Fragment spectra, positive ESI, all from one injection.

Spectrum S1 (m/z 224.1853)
89.0602:999[C4H9O2+ (*CCOCCO)] 45.0373:863 133.0869:233 57.0723:192 101.0966:177[C6H13O+ (*CCOCCCC)] 207.1576:147[C10H23O4+ (loss of NH3)] 151.0978:125[C6H15O4+ (*OCCOCCOCCO)] 83.0881:105 55.0571:80 208.0329:77 145.1221:72[C8H17O2+ (*CCOCCOCCCC)] 41.0417:46 192.0022:45 43.0251:28
Annotation: [M+NH4]+ of C10H22O4, probably Triethylene glycol monobutyl ether, CCCCOCCOCCOCCO. Likely class: Organooxygen compounds. (p = 0.83). Retention time: 213 s.
Chance of each structure for C10H22O4 [M+NH4]+: Triethylene glycol monobutyl ether, CCCCOCCOCCOCCO, p=83%; other, p=17%

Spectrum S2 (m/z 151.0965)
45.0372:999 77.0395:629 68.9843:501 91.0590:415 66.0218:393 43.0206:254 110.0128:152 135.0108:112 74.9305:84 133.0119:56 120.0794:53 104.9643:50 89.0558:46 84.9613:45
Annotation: Ion formula C6H15O4+; adduct and structure open. May be an in-source fragment. Much of the strong signal is not assigned to this ion. Retention time: 213 s.

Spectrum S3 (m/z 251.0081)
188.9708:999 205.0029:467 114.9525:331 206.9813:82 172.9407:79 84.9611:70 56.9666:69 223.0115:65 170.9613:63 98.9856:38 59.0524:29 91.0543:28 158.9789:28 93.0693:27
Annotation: Likely inorganic or metal-containing ion. (p = 0.80). Retention time: 211 s.

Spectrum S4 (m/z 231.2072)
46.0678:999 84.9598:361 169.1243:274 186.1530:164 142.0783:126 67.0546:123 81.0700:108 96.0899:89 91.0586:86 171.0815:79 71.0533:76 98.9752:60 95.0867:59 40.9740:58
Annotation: Small ions: 95.0867 C7H11+, 67.0546 C5H7+. Retention time: 205 s.

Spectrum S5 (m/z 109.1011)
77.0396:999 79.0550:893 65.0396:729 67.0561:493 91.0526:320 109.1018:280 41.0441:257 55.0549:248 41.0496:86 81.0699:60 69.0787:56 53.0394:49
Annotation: Best ion formula, uncertain: C8H13+. May be an in-source fragment. Retention time: 195 s.

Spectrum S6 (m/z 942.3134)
907.2694:999[C56H43O12+ (loss of H2O + NH3)] 925.2989:944 907.2966:580 813.2225:488 709.1988:171[C39H33O13+] 907.3541:129 453.1322:91 347.0987:80[C14H19O10+] 709.2251:57 199.0866:30
Annotation: Best ion formula, uncertain: C56H48NO13+. Likely class: 2-arylbenzofuran flavonoids. (p = 0.89). Retention time: 216 s.

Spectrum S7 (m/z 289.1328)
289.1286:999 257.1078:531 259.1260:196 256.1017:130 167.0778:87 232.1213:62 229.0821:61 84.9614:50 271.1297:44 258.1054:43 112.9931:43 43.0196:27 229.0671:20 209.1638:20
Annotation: Neutral losses: CH4O to 257.1078. Candidate ion formulas, none certain: C19H17N2O+, score 0.62. The first would be C19H16N2O as [M+H]+. Assuming C19H17N2O+: peaks explained: 259.1260 C18H15N2+, 257.1078 C18H13N2+. Retention time: 197 s.

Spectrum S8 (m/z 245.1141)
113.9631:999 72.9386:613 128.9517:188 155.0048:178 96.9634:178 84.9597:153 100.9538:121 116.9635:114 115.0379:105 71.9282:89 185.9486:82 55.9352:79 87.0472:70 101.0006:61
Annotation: Best ion formula, uncertain: C10H22KO4+. This ion alone may not settle the call. Much of the strong signal is not assigned to this ion. Retention time: 215 s.

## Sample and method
Source given for the study: unidentified soil organisms
Acquired on: TripleTOF 5600
Method: positive mode, TripleTOF 5600
Material: soil
Dataset: Nitrogen deposition soil samples
